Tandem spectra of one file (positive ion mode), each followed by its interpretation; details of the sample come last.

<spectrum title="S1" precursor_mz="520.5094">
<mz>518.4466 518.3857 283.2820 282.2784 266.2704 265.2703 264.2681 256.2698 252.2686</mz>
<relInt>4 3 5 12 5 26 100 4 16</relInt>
<ann>"" "" "" "C18H36NO+" "" "" "C18H34N+" "" "C17H34N+"</ann>
</spectrum>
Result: Tentative composition C34H66NO2+. A better scan would help confirm this. Retention time: 675 s.

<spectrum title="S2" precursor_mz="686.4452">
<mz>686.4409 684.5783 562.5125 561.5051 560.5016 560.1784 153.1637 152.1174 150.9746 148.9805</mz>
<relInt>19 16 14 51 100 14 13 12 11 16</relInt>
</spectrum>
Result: By mass alone: 153.1637 C11H21+. No formula scored well. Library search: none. Retention time: 677 s.

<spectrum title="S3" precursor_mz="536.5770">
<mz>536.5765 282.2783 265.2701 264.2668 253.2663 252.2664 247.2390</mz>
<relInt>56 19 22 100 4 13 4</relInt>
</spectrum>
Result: Formula candidates: C36H74NO+ (score 0.32, explains 45%). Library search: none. Retention time: 685 s.

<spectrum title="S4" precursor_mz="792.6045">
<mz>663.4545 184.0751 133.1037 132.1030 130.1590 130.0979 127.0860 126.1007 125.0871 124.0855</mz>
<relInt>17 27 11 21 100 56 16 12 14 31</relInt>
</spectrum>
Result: By mass alone: 130.1590 C8H20N+. No formula scored well. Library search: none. Retention time: 685 s.

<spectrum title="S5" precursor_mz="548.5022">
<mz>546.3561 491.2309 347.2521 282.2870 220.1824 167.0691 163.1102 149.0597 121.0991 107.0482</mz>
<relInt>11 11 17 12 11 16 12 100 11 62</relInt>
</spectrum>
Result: Formula candidates: C35H66NO3+ (score 0.62, explains 49%). The first would be C35H65NO3 as [M+H]+. If C35H66NO3+: assigned ions: 167.0691 C9H11O3+, 163.1102 C11H15O+, 149.0597 C9H9O2+, 107.0482 C7H7O+. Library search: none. Retention time: 726 s.

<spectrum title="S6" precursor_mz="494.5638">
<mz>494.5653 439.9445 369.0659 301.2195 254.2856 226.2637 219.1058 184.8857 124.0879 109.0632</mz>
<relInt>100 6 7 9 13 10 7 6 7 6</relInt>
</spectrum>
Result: Tentative composition C34H72N+. Retention time: 762 s.

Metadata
Organism: Homo sapiens
Acquired on: maXis
Study design: Sputum from cystic fibrosis patients was cultured at different pH values (5 to 8.5) to see how pH changes the sputum metabolome. Each patient sample is compared across the pH series, with uncultured sputum and a control series (Con) also included.
Treatment: culture in medium at set pH
Material: cystic fibrosis sputum
Dose: pH 6.5
Clinical group: cystic fibrosis
Data set: WinCF pH Experiment Dec 2015
Tags: Cystic Fibrosis
Accession: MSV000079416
